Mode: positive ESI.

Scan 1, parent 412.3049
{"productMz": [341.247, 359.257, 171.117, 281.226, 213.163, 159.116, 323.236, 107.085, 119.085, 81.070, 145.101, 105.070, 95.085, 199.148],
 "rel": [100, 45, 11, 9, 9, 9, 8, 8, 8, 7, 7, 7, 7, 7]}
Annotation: Fragments: 359.257 C23H35O3+, 341.247 C23H33O2+, 171.117 C13H15+. Tentatively Norcholic acid, CC(CC(=O)O)C1CCC2C3C(O)CC4CC(O)CCC4(C)C3CC(O)C12C (C23H38O5, [M+NH4]+). RT = 332 s.
Possible structures for C23H38O5 [M+NH4]+ (probability): Norcholic acid, CC(CC(=O)O)C1CCC2C3C(O)CC4CC(O)CCC4(C)C3CC(O)C12C: 0.53; CC(CCC(=O)O)C1CCC2C1C(O)CC1C2C(O)CC2CC(O)CCC21C: 0.08; CC(CCC(=O)O)C1CCC2C3C(O)CC4CC(O)CCC4C3CC(O)C12C: 0.05; Noravicholic acid, CC(CC(=O)O)C1C(O)CC2C3C(O)CC4CC(O)CCC4(C)C3CCC21C: 0.04; CC(CCC(=O)O)C1C(O)CC2C1CCC1C2C(O)CC2CC(O)CCC21C: 0.04; other: 0.26

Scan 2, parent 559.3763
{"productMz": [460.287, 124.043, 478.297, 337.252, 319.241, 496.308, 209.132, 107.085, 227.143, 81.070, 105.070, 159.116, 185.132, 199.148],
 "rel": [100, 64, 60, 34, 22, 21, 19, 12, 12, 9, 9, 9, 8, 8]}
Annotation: Assigned ions: 460.287 C27H42NO3S+, 124.043 C3H10NO2S+. Ion C29H55N2O6S+, likely [M+NH4]+ of C29H51NO6S; structure open. Class: Steroids and steroid derivatives. RT = 333 s

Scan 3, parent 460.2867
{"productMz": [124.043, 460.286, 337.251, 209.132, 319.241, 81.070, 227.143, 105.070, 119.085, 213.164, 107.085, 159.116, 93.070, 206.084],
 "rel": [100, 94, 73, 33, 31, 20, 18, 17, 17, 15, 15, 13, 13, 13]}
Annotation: Assigned ions: 337.251 C24H33O+, 209.132 C16H17+, 124.043 C3H10NO2S+. Tentative composition C27H42NO3S+. RT = 333 s.
Possible structures for C27H45NO5S [M+H-2H2O]+ (probability): CC(CCC(=O)NCCS(C)(=O)=O)C1CCC2C3C=CC4CC(O)CCC4(C)C3CC(O)C12C (in silico): 0.13; other: 0.87

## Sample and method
Organism: Mus musculus
MS platform: Q Exactive
Material: feces
Extract: 70% methanol
Genotype: Baat knockout
Project: BAAT knockout mouse metabolome
Keywords: Mouse, bile acid, BAAT
